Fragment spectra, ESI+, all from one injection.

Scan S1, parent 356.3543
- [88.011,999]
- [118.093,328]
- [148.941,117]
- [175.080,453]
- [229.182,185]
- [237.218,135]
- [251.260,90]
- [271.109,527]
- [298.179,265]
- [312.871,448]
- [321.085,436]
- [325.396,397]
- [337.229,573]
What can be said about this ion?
The ion is C22H46NO2+. Some main peaks are unassigned, so the spectrum may be mixed. It comes off at 596 s.

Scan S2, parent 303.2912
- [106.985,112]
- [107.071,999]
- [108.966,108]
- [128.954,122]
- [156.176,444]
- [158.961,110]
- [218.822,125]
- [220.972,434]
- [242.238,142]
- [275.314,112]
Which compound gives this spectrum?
The ion is C18H39O3+. This scan alone may not settle the call. It comes off at 605 s.

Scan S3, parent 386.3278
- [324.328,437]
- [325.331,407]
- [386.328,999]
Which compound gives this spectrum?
Tentative composition C22H44NO4+. This scan alone may not settle the call. Estimated probability 0.75. It comes off at 603 s.
Peaks: 324.328 = C21H42NO+ (CH2O3 lost) | 386.328 = precursor

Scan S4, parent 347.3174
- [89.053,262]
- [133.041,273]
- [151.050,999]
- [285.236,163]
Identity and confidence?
The ion is C20H43O4+. This scan alone may not settle the call. Some main peaks are unassigned, so the spectrum may be mixed. It comes off at 590 s.

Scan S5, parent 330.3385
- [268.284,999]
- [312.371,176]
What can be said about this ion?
The ion is C20H44NO2+. This scan alone may not settle the call. Some main peaks are unassigned, so the spectrum may be mixed. It comes off at 588 s.

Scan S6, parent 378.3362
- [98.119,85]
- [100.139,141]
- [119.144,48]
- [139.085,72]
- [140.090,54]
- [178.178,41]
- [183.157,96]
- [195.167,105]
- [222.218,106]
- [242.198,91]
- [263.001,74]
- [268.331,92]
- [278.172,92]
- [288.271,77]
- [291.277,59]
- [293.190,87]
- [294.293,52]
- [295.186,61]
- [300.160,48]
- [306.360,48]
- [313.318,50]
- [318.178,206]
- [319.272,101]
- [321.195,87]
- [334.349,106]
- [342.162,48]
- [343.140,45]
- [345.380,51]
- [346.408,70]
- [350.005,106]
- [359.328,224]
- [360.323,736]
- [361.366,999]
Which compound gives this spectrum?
The ion is C22H45NNaO2+. Another ion of the same compound would help confirm this. Some main peaks are unassigned, so the spectrum may be mixed. It comes off at 600 s.

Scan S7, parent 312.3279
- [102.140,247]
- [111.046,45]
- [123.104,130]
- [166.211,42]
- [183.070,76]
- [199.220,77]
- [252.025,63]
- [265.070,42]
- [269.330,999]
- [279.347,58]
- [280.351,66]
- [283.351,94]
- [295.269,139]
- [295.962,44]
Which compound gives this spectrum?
Tentative composition C20H42NO+. Another ion of the same compound would help confirm this. Some main peaks are unassigned, so the spectrum may be mixed. It comes off at 606 s.

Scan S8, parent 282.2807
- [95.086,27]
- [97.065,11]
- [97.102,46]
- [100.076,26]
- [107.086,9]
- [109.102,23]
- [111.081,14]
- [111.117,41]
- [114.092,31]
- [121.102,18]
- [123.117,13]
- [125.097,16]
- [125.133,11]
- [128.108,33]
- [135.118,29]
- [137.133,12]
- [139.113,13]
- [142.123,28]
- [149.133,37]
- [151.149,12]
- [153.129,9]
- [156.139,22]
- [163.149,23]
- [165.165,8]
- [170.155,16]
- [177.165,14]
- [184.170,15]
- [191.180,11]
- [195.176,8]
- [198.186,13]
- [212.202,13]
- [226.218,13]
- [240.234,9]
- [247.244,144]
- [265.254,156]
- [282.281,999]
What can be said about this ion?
Tentatively the lipid FA 18:1 amide (C18H35NO, [M+H]+). Estimated probability 0.61. It comes off at 587 s.
Peaks: 95.086 = C7H11+ | 97.065 = C6H9O+ | 97.102 = C7H13+ | 100.076 = C5H10NO+ | 107.086 = C8H11+ | 109.102 = C8H13+ | 111.081 = C7H11O+ | 111.117 = C8H15+ | 114.092 = C6H12NO+ | 121.102 = C9H13+ | 123.117 = C9H15+ | 125.097 = C8H13O+ | 125.133 = C9H17+ | 128.108 = C7H14NO+ | 135.118 = C10H15+ | 137.133 = C10H17+ | 139.113 = C9H15O+ | 142.123 = C8H16NO+ | 149.133 = C11H17+ | 151.149 = C11H19+ | 153.129 = C10H17O+ | 156.139 = C9H18NO+ | 165.165 = C12H21+ | 170.155 = C10H20NO+ | 184.170 = C11H22NO+ (C7H14 lost) | 195.176 = C13H23O+ (C5H13N lost) | 198.186 = C12H24NO+ (C6H12 lost) | 212.202 = C13H26NO+ (C5H10 lost) | 226.218 = C14H28NO+ (C4H8 lost) | 240.234 = C15H30NO+ (C3H6 lost) | 247.244 = C18H31+ (H2O + NH3 lost) | 265.254 = C18H33O+ (NH3 lost) | 282.281 = precursor

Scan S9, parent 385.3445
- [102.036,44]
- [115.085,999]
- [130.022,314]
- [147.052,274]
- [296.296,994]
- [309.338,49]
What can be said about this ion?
Tentative composition C22H45N2O3+. Some main peaks are unassigned, so the spectrum may be mixed. It comes off at 584 s.

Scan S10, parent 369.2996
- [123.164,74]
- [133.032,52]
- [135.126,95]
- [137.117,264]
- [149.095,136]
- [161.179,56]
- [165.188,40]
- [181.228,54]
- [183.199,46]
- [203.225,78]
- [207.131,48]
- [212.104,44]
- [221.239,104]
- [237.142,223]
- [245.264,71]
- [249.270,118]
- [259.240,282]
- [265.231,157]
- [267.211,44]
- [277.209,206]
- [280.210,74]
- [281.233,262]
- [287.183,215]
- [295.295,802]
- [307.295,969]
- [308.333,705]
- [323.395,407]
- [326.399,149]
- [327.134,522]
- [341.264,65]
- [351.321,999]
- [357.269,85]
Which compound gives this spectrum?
The ion is C20H42NaO4+. Another ion of the same compound would help confirm this. Some main peaks are unassigned, so the spectrum may be mixed. It comes off at 592 s.

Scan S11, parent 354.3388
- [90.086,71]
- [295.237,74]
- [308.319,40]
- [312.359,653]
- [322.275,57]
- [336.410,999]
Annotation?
Tentative composition C22H44NO2+. This scan alone may not settle the call. Some main peaks are unassigned, so the spectrum may be mixed. It comes off at 606 s.

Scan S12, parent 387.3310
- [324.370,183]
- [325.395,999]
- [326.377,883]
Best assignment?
Tentative composition C22H44NO4+. The selected precursor is its M+1 isotope peak. It comes off at 602 s.

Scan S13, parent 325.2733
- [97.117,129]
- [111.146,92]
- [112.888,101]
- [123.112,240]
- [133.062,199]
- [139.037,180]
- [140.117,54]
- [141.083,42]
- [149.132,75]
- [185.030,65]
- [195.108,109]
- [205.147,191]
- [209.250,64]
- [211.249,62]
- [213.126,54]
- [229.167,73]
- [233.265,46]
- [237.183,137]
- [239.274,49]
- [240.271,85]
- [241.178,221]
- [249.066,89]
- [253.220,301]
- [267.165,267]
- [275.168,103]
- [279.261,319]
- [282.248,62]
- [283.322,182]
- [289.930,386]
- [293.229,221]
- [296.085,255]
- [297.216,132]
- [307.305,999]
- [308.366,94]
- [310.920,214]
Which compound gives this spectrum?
The ion is C18H38NaO3+. Another ion of the same compound would help confirm this. Some main peaks are unassigned, so the spectrum may be mixed. It comes off at 608 s.

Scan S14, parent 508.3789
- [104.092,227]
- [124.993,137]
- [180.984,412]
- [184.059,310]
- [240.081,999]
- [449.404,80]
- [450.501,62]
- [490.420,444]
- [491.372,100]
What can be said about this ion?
Tentative composition C26H55NO6P+. This scan alone may not settle the call. It comes off at 594 s.

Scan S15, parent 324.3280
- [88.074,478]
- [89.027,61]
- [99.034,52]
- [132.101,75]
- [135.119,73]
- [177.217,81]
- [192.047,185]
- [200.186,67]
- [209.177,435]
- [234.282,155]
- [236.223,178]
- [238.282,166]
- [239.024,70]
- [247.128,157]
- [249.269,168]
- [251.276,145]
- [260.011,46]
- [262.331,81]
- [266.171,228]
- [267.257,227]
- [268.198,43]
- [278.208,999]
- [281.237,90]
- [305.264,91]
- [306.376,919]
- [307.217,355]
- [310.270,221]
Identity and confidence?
Tentative composition C21H42NO+. This scan alone may not settle the call. Some main peaks are unassigned, so the spectrum may be mixed. It comes off at 596 s.

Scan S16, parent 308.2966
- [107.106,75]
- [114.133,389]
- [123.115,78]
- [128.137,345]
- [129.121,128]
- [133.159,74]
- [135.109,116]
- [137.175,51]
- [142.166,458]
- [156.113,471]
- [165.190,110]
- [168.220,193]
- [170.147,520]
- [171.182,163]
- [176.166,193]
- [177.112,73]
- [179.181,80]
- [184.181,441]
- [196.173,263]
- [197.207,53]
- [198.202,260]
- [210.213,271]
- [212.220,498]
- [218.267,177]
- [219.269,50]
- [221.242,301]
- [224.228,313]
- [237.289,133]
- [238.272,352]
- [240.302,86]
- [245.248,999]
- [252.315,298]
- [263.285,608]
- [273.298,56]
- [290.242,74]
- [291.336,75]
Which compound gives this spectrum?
Tentative composition C20H38NO+. This scan alone may not settle the call. Some main peaks are unassigned, so the spectrum may be mixed. It comes off at 592 s.

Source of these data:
Source: Homo sapiens
Mass spectrometer: LTQ Orbitrap Velos
Strain: HEK293T
Time: 48 h
Material: cells
Treatment: GFP plasmid
Data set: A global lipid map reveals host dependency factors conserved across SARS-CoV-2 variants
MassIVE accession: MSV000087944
